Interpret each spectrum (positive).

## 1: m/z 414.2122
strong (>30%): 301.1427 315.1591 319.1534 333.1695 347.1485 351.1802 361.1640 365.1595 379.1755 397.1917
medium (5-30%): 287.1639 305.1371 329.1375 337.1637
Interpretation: Not annotated. tR 407 s.

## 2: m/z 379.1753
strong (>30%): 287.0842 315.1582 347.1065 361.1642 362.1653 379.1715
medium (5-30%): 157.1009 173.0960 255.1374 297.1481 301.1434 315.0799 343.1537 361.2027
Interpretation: Low-mass fragments fit 157.1009 C12H13+. tR 427 s.

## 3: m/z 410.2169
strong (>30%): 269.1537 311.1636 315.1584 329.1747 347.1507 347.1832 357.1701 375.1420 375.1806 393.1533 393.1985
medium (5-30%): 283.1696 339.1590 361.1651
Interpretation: Unknown. tR 407 s.

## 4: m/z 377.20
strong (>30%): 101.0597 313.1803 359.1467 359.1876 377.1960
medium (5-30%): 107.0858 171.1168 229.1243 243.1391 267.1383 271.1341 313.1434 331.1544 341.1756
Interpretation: Low-mass fragments fit 171.1168 C13H15+, 107.0858 C8H11+, 101.0597 C5H9O2+. tR 408 s.

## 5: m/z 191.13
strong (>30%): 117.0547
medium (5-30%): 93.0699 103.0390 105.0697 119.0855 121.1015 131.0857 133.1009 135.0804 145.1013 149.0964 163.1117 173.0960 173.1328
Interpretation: Low-mass fragments fit 163.1117 C11H15O+, 149.0964 C10H13O+, 145.1013 C11H13+, 135.0804 C9H11O+, 133.1009 C10H13+, 131.0857 C10H11+, 121.1015 C9H13+, 119.0855 C9H11+. tR 417 s.

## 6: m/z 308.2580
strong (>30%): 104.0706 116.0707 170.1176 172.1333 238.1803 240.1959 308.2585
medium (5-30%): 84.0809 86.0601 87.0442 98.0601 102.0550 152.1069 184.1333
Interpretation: Low-mass fragments fit 172.1333 C9H18NO2+, 170.1176 C9H16NO2+, 152.1069 C9H14NO+, 116.0707 C5H10NO2+, 104.0706 C4H10NO2+, 102.0550 C4H8NO2+, 98.0601 C5H8NO+, 87.0442 C4H7O2+, 86.0601 C4H8NO+, 84.0809 C5H10N+. tR 420 s.

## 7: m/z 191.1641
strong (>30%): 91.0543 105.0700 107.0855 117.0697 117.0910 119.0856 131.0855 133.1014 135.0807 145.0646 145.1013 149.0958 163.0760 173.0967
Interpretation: Low-mass fragments fit 117.0910 C6H13O2+. tR 405 s.

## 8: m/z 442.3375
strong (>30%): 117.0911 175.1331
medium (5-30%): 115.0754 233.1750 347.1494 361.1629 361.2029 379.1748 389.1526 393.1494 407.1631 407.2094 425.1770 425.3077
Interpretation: Low-mass fragments fit 117.0911 C6H13O2+, 115.0754 C6H11O2+. tR 419 s.

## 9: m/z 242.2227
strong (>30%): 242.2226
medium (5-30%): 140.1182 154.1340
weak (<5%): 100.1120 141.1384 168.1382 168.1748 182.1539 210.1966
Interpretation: Low-mass fragments fit 168.1748 C11H22N+, 168.1382 C10H18NO+, 154.1340 C8H16N3+, 141.1384 C8H17N2+, 140.1182 C7H14N3+, 100.1120 C6H14N+. tR 426 s.

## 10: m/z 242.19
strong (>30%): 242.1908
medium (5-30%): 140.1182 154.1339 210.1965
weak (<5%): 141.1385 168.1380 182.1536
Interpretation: Unknown. tR 425 s.

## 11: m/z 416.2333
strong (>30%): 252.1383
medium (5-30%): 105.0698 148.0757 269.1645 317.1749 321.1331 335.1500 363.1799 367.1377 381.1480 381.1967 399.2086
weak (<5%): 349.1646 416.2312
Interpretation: Low-mass fragments fit 105.0698 C8H9+. tR 405 s.

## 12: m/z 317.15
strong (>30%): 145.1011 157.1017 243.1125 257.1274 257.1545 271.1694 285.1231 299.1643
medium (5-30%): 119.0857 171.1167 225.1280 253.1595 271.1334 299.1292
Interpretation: Low-mass fragments fit 171.1167 C13H15+, 157.1017 C12H13+, 145.1011 C11H13+, 119.0857 C9H11+. tR 418 s.

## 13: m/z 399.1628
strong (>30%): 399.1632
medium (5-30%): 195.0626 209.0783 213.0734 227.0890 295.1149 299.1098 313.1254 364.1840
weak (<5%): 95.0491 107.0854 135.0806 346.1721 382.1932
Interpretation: Low-mass fragments fit 135.0806 C9H11O+, 107.0854 C8H11+, 95.0491 C6H7O+. tR 413 s.

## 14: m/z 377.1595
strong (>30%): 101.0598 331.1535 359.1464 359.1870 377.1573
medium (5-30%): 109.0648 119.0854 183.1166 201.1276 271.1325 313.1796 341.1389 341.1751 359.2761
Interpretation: Low-mass fragments fit 119.0854 C9H11+, 109.0648 C7H9O+, 101.0598 C5H9O2+. tR 408 s.

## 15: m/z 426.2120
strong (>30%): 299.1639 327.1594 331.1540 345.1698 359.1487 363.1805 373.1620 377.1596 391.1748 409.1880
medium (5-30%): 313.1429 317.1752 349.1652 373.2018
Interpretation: Unassigned. tR 418 s.

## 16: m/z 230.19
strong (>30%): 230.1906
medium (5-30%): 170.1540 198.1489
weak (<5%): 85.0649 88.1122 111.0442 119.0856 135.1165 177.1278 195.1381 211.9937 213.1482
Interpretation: Low-mass fragments fit 119.0856 C9H11+, 88.1122 C5H14N+. tR 427 s.

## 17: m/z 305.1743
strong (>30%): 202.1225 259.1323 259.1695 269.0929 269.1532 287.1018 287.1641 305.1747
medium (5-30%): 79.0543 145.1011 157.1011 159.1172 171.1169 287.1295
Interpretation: Low-mass fragments fit 171.1169 C13H15+, 159.1172 C12H15+, 157.1011 C12H13+, 145.1011 C11H13+, 79.0543 C6H7+. tR 406 s.

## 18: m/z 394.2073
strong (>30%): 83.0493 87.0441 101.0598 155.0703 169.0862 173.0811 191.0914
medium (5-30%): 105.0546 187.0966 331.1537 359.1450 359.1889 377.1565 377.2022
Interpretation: Low-mass fragments fit 173.0811 C8H13O4+, 169.0862 C9H13O3+, 155.0703 C8H11O3+, 105.0546 C4H9O3+, 101.0598 C5H9O2+, 87.0441 C4H7O2+, 83.0493 C5H7O+. tR 414 s.

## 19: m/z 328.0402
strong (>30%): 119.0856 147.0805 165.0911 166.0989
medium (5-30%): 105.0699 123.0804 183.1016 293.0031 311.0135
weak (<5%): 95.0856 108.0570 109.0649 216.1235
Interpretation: Low-mass fragments fit 123.0804 C8H11O+, 119.0856 C9H11+, 105.0699 C8H9+. tR 414 s.

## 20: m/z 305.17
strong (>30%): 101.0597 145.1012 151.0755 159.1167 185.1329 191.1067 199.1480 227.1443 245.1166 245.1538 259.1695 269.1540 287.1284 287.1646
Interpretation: Reads as calcium adduct ion (CaC13H31NO2S+). (p = 0.53). tR 428 s.

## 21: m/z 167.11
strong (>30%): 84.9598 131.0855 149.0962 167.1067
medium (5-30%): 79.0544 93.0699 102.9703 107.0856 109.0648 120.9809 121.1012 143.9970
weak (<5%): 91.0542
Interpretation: Unknown. tR 425 s.

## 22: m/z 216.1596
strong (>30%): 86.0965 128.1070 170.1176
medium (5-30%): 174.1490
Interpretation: Low-mass fragments fit 174.1490 C9H20NO2+, 170.1176 C9H16NO2+, 128.1070 C7H14NO+, 86.0965 C5H12N+. Commonly read as 86.0965 (leucine or isoleucine immonium), though other structures fit. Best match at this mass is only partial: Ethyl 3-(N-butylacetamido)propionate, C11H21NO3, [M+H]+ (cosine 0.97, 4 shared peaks). tR 417 s.

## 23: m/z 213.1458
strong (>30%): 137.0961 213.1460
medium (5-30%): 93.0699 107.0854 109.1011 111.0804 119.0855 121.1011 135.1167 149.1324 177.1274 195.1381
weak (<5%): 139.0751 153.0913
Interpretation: Low-mass fragments fit 153.0913 C9H13O2+, 137.0961 C9H13O+. tR 404 s.

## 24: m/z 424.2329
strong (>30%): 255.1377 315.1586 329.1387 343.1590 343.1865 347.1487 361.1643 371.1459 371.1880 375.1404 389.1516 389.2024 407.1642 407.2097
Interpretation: Unassigned. tR 422 s.

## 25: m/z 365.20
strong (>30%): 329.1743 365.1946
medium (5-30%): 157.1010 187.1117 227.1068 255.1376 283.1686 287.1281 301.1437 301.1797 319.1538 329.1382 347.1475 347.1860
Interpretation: Reads as calcium adduct ion (CaC16H36NO3Cl+). (p = 0.65). tR 404 s.

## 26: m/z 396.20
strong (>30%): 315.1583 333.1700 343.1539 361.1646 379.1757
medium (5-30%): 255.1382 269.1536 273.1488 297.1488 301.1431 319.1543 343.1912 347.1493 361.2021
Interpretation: No annotation. tR 403 s.

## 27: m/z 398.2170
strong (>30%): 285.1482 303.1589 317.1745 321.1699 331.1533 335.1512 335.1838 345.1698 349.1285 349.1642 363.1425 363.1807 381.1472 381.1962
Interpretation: Unassigned. tR 426 s.

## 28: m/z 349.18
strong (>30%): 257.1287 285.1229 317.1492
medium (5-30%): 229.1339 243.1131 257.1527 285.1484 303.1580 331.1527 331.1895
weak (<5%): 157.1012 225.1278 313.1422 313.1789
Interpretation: Likely metal adduct ion. (p = 0.55). tR 417 s.

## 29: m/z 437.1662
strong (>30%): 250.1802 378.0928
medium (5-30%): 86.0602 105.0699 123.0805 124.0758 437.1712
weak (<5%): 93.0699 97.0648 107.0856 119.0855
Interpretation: Low-mass fragments fit 124.0758 C7H10NO+, 123.0805 C8H11O+, 105.0699 C8H9+, 86.0602 C4H8NO+. tR 419 s.

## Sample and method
Source given for the study: environmental samples
Acquired on: Q Exactive
Sample metadata: extract: solid-phase extraction (PPL); material: reef seawater dissolved organic matter (PPL extract); setting: coral reef, Moorea
Study: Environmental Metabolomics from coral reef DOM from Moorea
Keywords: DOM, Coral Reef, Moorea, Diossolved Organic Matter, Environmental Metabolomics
